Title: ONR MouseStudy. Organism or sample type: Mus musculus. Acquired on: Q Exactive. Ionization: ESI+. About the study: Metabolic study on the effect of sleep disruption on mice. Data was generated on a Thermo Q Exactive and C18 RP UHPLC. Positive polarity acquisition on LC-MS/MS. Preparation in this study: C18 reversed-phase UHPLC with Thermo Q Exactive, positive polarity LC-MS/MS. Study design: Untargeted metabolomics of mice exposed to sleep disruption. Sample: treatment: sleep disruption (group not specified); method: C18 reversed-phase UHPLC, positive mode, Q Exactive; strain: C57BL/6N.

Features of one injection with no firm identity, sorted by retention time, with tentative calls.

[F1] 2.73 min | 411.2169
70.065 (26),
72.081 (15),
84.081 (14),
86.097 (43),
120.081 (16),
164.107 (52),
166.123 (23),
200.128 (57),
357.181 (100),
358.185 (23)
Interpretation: By mass alone: 120.081 C8H10N+, 86.097 C5H12N+, 84.081 C5H10N+, 72.081 C4H10N+, 70.065 C4H8N+. Commonly read as 120.081 (phenylalanine immonium), 86.097 (leucine or isoleucine immonium), 70.065 (proline immonium), though other structures fit.

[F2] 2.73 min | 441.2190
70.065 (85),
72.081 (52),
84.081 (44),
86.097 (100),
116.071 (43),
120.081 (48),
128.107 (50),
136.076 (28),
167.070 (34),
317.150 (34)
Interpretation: By mass alone: 120.081 C8H10N+, 116.071 C5H10NO2+, 86.097 C5H12N+, 84.081 C5H10N+, 72.081 C4H10N+, 70.065 C4H8N+. Commonly read as 120.081 (phenylalanine immonium), 86.097 (leucine or isoleucine immonium), 84.081 (lysine or pipecolate immonium), though other structures fit.

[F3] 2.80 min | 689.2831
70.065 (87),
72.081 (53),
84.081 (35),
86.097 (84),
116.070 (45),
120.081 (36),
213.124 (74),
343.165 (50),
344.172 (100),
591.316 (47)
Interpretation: By mass alone: 120.081 C8H10N+, 116.070 C5H10NO2+, 86.097 C5H12N+, 84.081 C5H10N+, 72.081 C4H10N+, 70.065 C4H8N+. Commonly read as 120.081 (phenylalanine immonium), 86.097 (leucine or isoleucine immonium), 84.081 (lysine or pipecolate immonium), though other structures fit.
